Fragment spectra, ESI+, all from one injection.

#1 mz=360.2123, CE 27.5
>20%:
72.0807 [C4H10N+], 84.0442 [C4H6NO+], 86.0962 [C5H12N+], 102.0547 [C4H8NO2+], 132.1017 [C6H14NO2+], 183.1125 [C9H15N2O2+], 201.1229 [C9H17N2O3+]
5-20%:
55.0545 [C4H7+], 70.0650 [C4H8N+], 85.0282 [C4H5O2+], 127.0389 [C6H7O3+], 138.0909 [C8H12NO+], 156.1018 [C8H14NO2+], 229.1180 [C10H17N2O4+]
<5%:
69.0334 [C4H5O+], 97.0281 [C5H5O2+], 191.0693 [C11H11O3+], 211.1079 [C10H15N2O3+]
-> Tentatively Glu-Val-Leu, CC(C)CC(NC(=O)C(NC(=O)C(N)CCC(=O)O)C(C)C)C(=O)O or a related isomer (C16H29N3O6, [M+H]+).
Structure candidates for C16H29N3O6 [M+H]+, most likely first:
Glu-Val-Ile, CCC(C)C(NC(=O)C(NC(=O)C(N)CCC(=O)O)C(C)C)C(=O)O, p=30%
Glu-Val-Leu, CC(C)CC(NC(=O)C(NC(=O)C(N)CCC(=O)O)C(C)C)C(=O)O, p=10%
none of these, p=60%

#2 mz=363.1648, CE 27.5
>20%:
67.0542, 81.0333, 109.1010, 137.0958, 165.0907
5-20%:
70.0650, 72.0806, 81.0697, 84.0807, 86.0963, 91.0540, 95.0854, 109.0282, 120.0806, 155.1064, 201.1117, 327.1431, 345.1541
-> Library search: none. Candidate ion formulas, none certain: C17H23N4O5+ (95% of fragment height). Precursor loses 2 H2O to 327.1431, C6H10O5 to 201.1117. Small ions: 155.1064 C9H15O2+, 137.0958 C9H13O+, 120.0806 C8H10N+, 109.1010 C8H13+, 109.0282 C6H5O2+, 95.0854 C7H11+, 91.0540 C7H7+, 86.0963 C5H12N+, 84.0807 C5H10N+, 81.0697 C6H9+, 81.0333 C5H5O+, 72.0806 C4H10N+, 70.0650 C4H8N+, 67.0542 C5H7+.

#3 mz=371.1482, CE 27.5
>20%:
105.0699 [C8H9+], 167.0699 [C9H11O3+], 175.0750 [C11H11O2+]
5-20%:
79.0539 [C6H7+], 85.0282 [C4H5O2+], 97.0283 [C5H5O2+], 107.0489 [C7H7O+], 116.9859, 123.0437 [C7H7O2+], 129.0699 [C10H9+], 131.0490 [C9H7O+], 133.0647 [C9H9O+], 137.0596 [C8H9O2+], 159.0805 [C11H11O+], 161.0596 [C10H9O2+], 187.0750 [C12H11O2+], 249.0902 [C17H13O2+], 281.1161 [C18H17O3+ loss of C3H6O3]
-> Tentatively Simulanol, COc1cc(C2Oc3c(OC)cc(C=CCO)cc3C2CO)cc(OC)c1O or a related isomer (C21H24O7, [M+H-H2O]+).
Structure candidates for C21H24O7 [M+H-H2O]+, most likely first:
Simulanol, COc1cc(C2Oc3c(OC)cc(C=CCO)cc3C2CO)cc(OC)c1O, p=38%
none of these, p=62%

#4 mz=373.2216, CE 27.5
>20%:
67.0542 [C5H7+], 81.0697 [C6H9+], 95.0853 [C7H11+], 107.0853 [C8H11+], 109.1010 [C8H13+], 119.0853 [C9H11+], 135.1165 [C10H15+], 167.0700 [C9H11O3+], 175.1477 [C13H19+], 193.1584 [C13H21O+], 211.1689 [C13H23O2+]
5-20%:
69.0334 [C4H5O+], 69.0699 [C5H9+], 83.0490 [C5H7O+], 85.0282 [C4H5O2+], 123.0802 [C8H11O+], 133.1008 [C10H13+], 137.0959 [C9H13O+]
-> Likely formula C19H32O7 ([M+H]+, ion C19H33O7+). Likely class: Fatty Acyls.
Structure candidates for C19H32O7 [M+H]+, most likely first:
CC1=CC(=O)CC(C)(C)C1CCC(C)OC1OC(CO)C(O)C(O)C1O, p=12%
none of these, p=88%

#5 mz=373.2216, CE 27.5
>20%:
67.0542 [C5H7+], 81.0697 [C6H9+], 95.0853 [C7H11+], 107.0853 [C8H11+], 109.1010 [C8H13+], 119.0853 [C9H11+], 135.1165 [C10H15+], 167.0700 [C9H11O3+], 175.1477 [C13H19+], 193.1584 [C13H21O+], 211.1689 [C13H23O2+]
5-20%:
69.0334 [C4H5O+], 69.0699 [C5H9+], 83.0490 [C5H7O+], 85.0282 [C4H5O2+], 123.0802 [C8H11O+], 133.1008 [C10H13+], 137.0959 [C9H13O+]
-> Likely formula C19H32O7 ([M+H]+, ion C19H33O7+). Likely class: Fatty Acyls.
Structure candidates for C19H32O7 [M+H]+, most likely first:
CC1=CC(=O)CC(C)(C)C1CCC(C)OC1OC(CO)C(O)C(O)C1O, p=12%
none of these, p=88%

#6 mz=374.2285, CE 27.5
>20%:
86.0963 [C5H12N+]
5-20%:
60.0446 [C2H6NO+], 225.1233 [C11H17N2O3+]
<5%:
69.0699, 112.0393 [C5H6NO2+], 132.1018, 245.1853 [C12H25N2O3+]
-> Tentatively CC(C)CC(NC(=O)C(CC(C)C)NC(=O)CCC(N)C(=O)O)C(=O)O or a related isomer (C17H31N3O6, [M+H]+). Likely class: Carboxylic acids and derivatives.
Structure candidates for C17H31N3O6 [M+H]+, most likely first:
CC(C)CC(NC(=O)C(CC(C)C)NC(=O)CCC(N)C(=O)O)C(=O)O, p=41%
CCCCC(NC(=O)C(CC(C)C)NC(=O)CCC(N)C(=O)O)C(=O)O, p=4%
none of these, p=55%

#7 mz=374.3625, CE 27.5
>20%:
70.0651 [C4H8N+], 88.0755 [C4H10NO+], 102.0911 [C5H12NO+], 312.3253 [C20H42NO+ loss of C2H6O2], 374.3621 [precursor]
5-20%:
57.0701 [C4H9+], 71.0854 [C5H11+]
<5%:
58.0652 [C3H8N+], 85.1010, 268.2997, 356.3525 [C22H46NO2+ loss of H2O]
-> Tentatively 2-[hexadecyl-[2-(2-hydroxyethoxy)ethyl]amino]ethanol, CCCCCCCCCCCCCCCCN(CCO)CCOCCO or a related isomer (C22H47NO3, [M+H]+).
Structure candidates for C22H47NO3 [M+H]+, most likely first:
2-[hexadecyl-[2-(2-hydroxyethoxy)ethyl]amino]ethanol, CCCCCCCCCCCCCCCCN(CCO)CCOCCO, p=61%
none of these, p=39%

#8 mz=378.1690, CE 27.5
>20%:
70.0651 [C4H8N+], 86.0962 [C5H12N+], 88.0391 [C3H6NO2+], 156.1017 [C8H14NO2+], 201.1230 [C9H17N2O3+]
5-20%:
56.0497 [C3H6N+], 69.0698 [C5H9+], 72.0807 [C4H10N+], 84.0442 [C4H6NO+], 84.0806 [C5H10N+], 96.0804 [C6H10N+], 104.0526 [C4H10NS+], 110.0711 [C5H8N3+], 120.0806 [C8H10N+], 129.1022 [C6H13N2O+], 141.1018 [C7H13N2O+], 150.0579 [C5H12NO2S+], 229.1180 [C10H17N2O4+]
-> Likely formula C15H27N3O6S ([M+H]+, ion C15H28N3O6S+).
Structure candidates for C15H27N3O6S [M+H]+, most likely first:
Ile-Asp-Met, CCC(C)C(N)C(=O)NC(CC(=O)O)C(=O)NC(CCSC)C(=O)O, p=7%
Leu-Asp-Met, CSCCC(NC(=O)C(CC(=O)O)NC(=O)C(N)CC(C)C)C(=O)O, p=4%
none of these, p=89%

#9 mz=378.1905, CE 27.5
>20%:
91.0540 [C7H7+], 119.0489 [C8H7O+], 137.0595 [C8H9O2+], 151.0751 [C9H11O2+], 163.0749 [C10H11O2+], 189.0905 [C12H13O2+], 195.0802 [C14H11O+], 227.1061 [C15H15O2+], 255.1010, 285.1110 [C17H17O4+ loss of C3H11NO2], 287.1270 [C17H19O4+ loss of C3H9NO2], 313.1423 [C19H21O4+ loss of CH7NO2], 331.1532 [C19H23O5+ loss of CH5NO]
5-20%:
129.0697 [C10H9+], 167.0850 [C13H11+], 223.0748, 253.0849, 253.1216 [C17H17O2+]
-> Tentatively Dihydrodehydrodiconiferyl alcohol, COc1cc(C2Oc3c(OC)cc(CCCO)cc3C2CO)ccc1O or a related isomer (C20H24O6, [M+NH4]+).
Structure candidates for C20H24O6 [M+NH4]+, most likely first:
Dihydrodehydrodiconiferyl alcohol, COc1cc(C2Oc3c(OC)cc(CCCO)cc3C2CO)ccc1O, p=34%
COc1cc(C2Oc3c(OC)cc(C(O)C(C)O)cc3C2C)ccc1O, p=6%
none of these, p=60%

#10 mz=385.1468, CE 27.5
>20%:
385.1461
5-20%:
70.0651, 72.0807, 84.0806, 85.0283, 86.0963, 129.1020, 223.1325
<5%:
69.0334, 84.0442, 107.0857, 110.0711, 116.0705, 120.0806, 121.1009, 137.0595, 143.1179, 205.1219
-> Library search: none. Candidate ion formulas, none certain: C14H21N6O7+ (100% of fragment height). Small ions: 143.1179 C7H15N2O+, 129.1020 C6H13N2O+, 121.1009 C9H13+, 120.0806 C8H10N+, 116.0705 C5H10NO2+, 110.0711 C5H8N3+, 107.0857 C8H11+, 86.0963 C5H12N+, 85.0283 C4H5O2+, 84.0806 C5H10N+, 84.0442 C4H6NO+, 72.0807 C4H10N+, 70.0651 C4H8N+, 69.0334 C4H5O+.

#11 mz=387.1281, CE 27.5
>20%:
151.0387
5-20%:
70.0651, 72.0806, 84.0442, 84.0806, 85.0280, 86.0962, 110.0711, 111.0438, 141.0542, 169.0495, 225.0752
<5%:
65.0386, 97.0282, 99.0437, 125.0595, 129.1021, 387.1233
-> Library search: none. No formula scored well. Precursor loses C6H10O5 to 225.0752. Small ions: 169.0495 C8H9O4+, 141.0542 C7H9O3+, 111.0438 C6H7O2+, 110.0711 C5H8N3+, 86.0962 C5H12N+, 85.0280 C4H5O2+, 84.0806 C5H10N+, 84.0442 C4H6NO+, 72.0806 C4H10N+, 70.0651 C4H8N+.

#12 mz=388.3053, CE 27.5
>20%:
71.0855 [C5H11+], 81.0697 [C6H9+], 93.0697 [C7H9+], 95.0853 [C7H11+], 99.0803 [C6H11O+], 291.2308 [C19H31O2+ loss of C2H11NO3], 309.2418 [C19H33O3+ loss of C2H9NO2], 353.2680 [C21H37O4+ loss of H2O + NH3]
5-20%:
55.0546 [C4H7+], 67.0542 [C5H7+], 69.0698 [C5H9+], 79.0541 [C6H7+], 105.0697 [C8H9+], 107.0854 [C8H11+], 109.0646 [C7H9O+], 109.1010 [C8H13+], 165.1268 [C11H17O+], 193.1582 [C13H21O+]
-> Likely formula C21H38O5 ([M+NH4]+, ion C21H42NO5+).

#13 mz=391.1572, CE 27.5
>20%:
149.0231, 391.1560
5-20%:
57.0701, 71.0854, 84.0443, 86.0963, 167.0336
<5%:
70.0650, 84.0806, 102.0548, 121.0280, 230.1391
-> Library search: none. No formula scored well. Small ions: 86.0963 C5H12N+, 84.0443 C4H6NO+, 71.0854 C5H11+, 57.0701 C4H9+.

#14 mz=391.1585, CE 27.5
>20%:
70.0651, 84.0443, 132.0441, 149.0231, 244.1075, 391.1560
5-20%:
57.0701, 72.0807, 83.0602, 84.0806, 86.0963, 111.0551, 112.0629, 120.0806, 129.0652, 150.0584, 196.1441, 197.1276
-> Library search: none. No formula scored well. Small ions: 129.0652 C5H9N2O2+, 120.0806 C8H10N+, 111.0551 C5H7N2O+, 86.0963 C5H12N+, 84.0806 C5H10N+, 84.0443 C4H6NO+, 83.0602 C4H7N2+, 72.0807 C4H10N+, 70.0651 C4H8N+, 57.0701 C4H9+.

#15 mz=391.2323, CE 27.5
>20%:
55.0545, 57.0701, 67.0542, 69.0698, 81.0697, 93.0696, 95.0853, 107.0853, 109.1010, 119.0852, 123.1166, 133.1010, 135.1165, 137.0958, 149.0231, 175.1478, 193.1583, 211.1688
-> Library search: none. No formula scored well. Precursor loses C6H12O6 to 211.1688. Small ions: 137.0958 C9H13O+, 135.1165 C10H15+, 133.1010 C10H13+, 123.1166 C9H15+, 119.0852 C9H11+, 109.1010 C8H13+, 107.0853 C8H11+, 95.0853 C7H11+, 93.0696 C7H9+, 81.0697 C6H9+, 69.0698 C5H9+, 67.0542 C5H7+, 57.0701 C4H9+, 55.0545 C4H7+.

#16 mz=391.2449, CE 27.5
>20%:
149.0231 [C8H5O3+], 391.2445 [precursor]
5-20%:
57.0701 [C4H9+], 71.0854 [C5H11+], 98.9840, 155.0100, 167.0336 [C8H7O4+]
<5%:
55.0544, 67.0543 [C5H7+], 69.0698, 81.0698 [C6H9+], 83.0853, 93.0697, 95.0853, 121.0283 [C7H5O2+], 121.1011, 172.9520
-> Best ion formula, uncertain: C21H36NaO5+. This spectrum alone may not be enough to confirm it.

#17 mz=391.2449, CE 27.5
>20%:
149.0231 [C8H5O3+], 391.2445 [precursor]
5-20%:
57.0701 [C4H9+], 71.0854 [C5H11+], 167.0339 [C8H7O4+]
<5%:
98.9840, 155.0103, 351.1840, 369.1956
-> Best ion formula, uncertain: C21H36NaO5+. This spectrum alone may not be enough to confirm it.
Structure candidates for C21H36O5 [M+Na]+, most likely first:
1,2r-diacetoxy-4r-hydroxy-n-heptadeca-16-yne, C#CCCCCCCCCCCCC(O)CC(COC(C)=O)OC(C)=O, p=5%
[(2R,4R)-2-acetyloxy-1-hydroxyheptadec-16-yn-4-yl] acetate, C#CCCCCCCCCCCCC(CC(CO)OC(C)=O)OC(C)=O, p=5%
none of these, p=90%

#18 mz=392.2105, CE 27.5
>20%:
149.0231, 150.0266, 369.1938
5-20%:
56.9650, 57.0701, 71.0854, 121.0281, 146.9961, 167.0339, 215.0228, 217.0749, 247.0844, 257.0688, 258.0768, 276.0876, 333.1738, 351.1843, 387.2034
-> Reads as calcium adduct ion (CaC17H37N2O3Cl+).

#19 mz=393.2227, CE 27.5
>20%:
72.0806 [C4H10N+], 86.0962 [C5H12N+], 114.0912 [C6H12NO+], 128.1067 [C7H14NO+], 273.1800 [C13H25N2O4+]
5-20%:
55.0545 [C4H7+], 69.0334 [C4H5O+], 69.0698 [C5H9+], 70.0650 [C4H8N+], 72.0443 [C3H6NO+], 81.0696 [C6H9+], 84.0807 [C5H10N+], 85.0282 [C4H5O2+], 100.1118 [C6H14N+], 120.0807 [C8H10N+], 149.0229 [C8H5O3+], 231.1696 [C11H23N2O3+], 309.1798 [C16H25N2O4+ loss of CH8O4]
-> Likely formula C17H32N2O8 ([M+H]+, ion C17H33N2O8+). Likely class: Carboxylic acids and derivatives.

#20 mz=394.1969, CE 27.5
>20%:
86.0962 [C5H12N+], 120.0805 [C8H10N+], 201.1230 [C9H17N2O3+]
5-20%:
73.0283 [C3H5O2+], 88.0391 [C3H6NO2+], 98.0234 [C4H4NO2+], 100.0390 [C4H6NO2+], 113.1071 [C6H13N2+], 138.0911 [C8H12NO+], 141.1020 [C7H13N2O+], 156.1016 [C8H14NO2+], 166.0860 [C9H12NO2+], 183.1126 [C9H15N2O2+], 229.1179 [C10H17N2O4+]
<5%:
69.0699, 84.0807, 96.0805 [C6H10N+], 184.0964 [C9H14NO3+]
-> Tentatively Asp-Ile-Phe, CCC(C)C(NC(=O)C(N)CC(=O)O)C(=O)NC(Cc1ccccc1)C(=O)O or a related isomer (C19H27N3O6, [M+H]+). Likely class: Polypeptides.
Structure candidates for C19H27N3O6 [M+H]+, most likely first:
Asp-Ile-Phe, CCC(C)C(NC(=O)C(N)CC(=O)O)C(=O)NC(Cc1ccccc1)C(=O)O, p=51%
Asp-Leu-Phe, CC(C)CC(NC(=O)C(N)CC(=O)O)C(=O)NC(Cc1ccccc1)C(=O)O, p=7%
none of these, p=42%

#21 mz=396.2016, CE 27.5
>20%:
91.0540 [C7H7+ benzyl/tropylium], 107.0490 [C7H7O+ hydroxybenzyl], 119.0489 [C8H7O+], 137.0595 [C8H9O2+], 147.0439 [C9H7O2+], 151.0752 [C9H11O2+], 161.0594 [C10H9O2+], 163.0751 [C10H11O2+], 189.0907 [C12H13O2+], 207.1012 [C12H15O3+], 287.1270 [C17H19O4+], 331.1530 [C19H23O5+ loss of CH7NO2]
5-20%:
103.0540 [C8H7+], 105.0697 [C8H9+], 131.0489 [C9H7O+], 161.0957 [C11H13O+], 162.0671 [C10H10O2+•], 313.1430 [C19H21O4+ loss of CH9NO3]
-> Likely 4,7,9,9'-Tetrahydroxy-3,3'-dimethoxy-8-O-4'-neolignan, COc1cc(C(O)C(CO)Oc2ccc(CCCO)cc2OC)ccc1O (C20H26O7, [M+NH4]+).
Structure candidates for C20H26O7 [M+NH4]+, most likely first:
4,7,9,9'-Tetrahydroxy-3,3'-dimethoxy-8-O-4'-neolignan, COc1cc(C(O)C(CO)Oc2ccc(CCCO)cc2OC)ccc1O, p=71%
none of these, p=29%

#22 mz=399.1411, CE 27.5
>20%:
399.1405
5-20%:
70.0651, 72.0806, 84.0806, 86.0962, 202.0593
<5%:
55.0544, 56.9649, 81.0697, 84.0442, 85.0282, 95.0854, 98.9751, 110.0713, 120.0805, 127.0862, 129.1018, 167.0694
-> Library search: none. Candidate ion formulas, none certain: C18H19N6O5+ (89% of fragment height). Small ions: 129.1018 C6H13N2O+, 127.0862 C6H11N2O+, 120.0805 C8H10N+, 110.0713 C5H8N3+, 95.0854 C7H11+, 86.0962 C5H12N+, 85.0282 C4H5O2+, 84.0806 C5H10N+, 84.0442 C4H6NO+, 81.0697 C6H9+, 72.0806 C4H10N+, 70.0651 C4H8N+, 55.0544 C4H7+.

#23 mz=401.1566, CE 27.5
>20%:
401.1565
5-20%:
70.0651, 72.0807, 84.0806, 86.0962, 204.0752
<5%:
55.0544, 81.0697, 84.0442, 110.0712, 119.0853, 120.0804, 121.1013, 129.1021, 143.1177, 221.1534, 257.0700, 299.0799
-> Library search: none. Candidate ion formulas, none certain: C18H21N6O5+ (100% of fragment height). The first would be C18H20N6O5 as [M+H]+. Assuming C18H21N6O5+: peaks explained: 143.1177 C7H15N2O+, 129.1021 C6H13N2O+, 121.1013 C9H13+, 120.0804 C8H10N+, 119.0853 C9H11+, 110.0712 C5H8N3+, 86.0962 C5H12N+, 84.0806 C5H10N+, 84.0442 C4H6NO+, 81.0697 C6H9+, 72.0807 C4H10N+, 70.0651 C4H8N+, 55.0544 C4H7+.

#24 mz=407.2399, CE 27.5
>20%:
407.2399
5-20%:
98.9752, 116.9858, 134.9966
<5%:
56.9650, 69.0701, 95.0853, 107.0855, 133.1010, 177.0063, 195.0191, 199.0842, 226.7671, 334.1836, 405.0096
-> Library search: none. No formula scored well. Small ions: 133.1010 C10H13+, 107.0855 C8H11+, 95.0853 C7H11+, 69.0701 C5H9+.

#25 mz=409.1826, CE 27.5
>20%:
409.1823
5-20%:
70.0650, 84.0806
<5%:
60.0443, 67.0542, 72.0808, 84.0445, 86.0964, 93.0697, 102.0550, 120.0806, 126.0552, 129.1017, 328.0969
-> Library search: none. Candidate ion formulas, none certain: C17H25N6O6+ (96% of fragment height). Small ions: 129.1017 C6H13N2O+, 126.0552 C6H8NO2+, 120.0806 C8H10N+, 102.0550 C4H8NO2+, 93.0697 C7H9+, 86.0964 C5H12N+, 84.0806 C5H10N+, 84.0445 C4H6NO+, 72.0808 C4H10N+, 70.0650 C4H8N+, 67.0542 C5H7+, 60.0443 C2H6NO+.

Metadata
Source given for the study: Manihot esculenta
Instrument: Q Exactive
Data set: Reference metabolome of Manihot esculenta, several tissues, redundant spectra removed
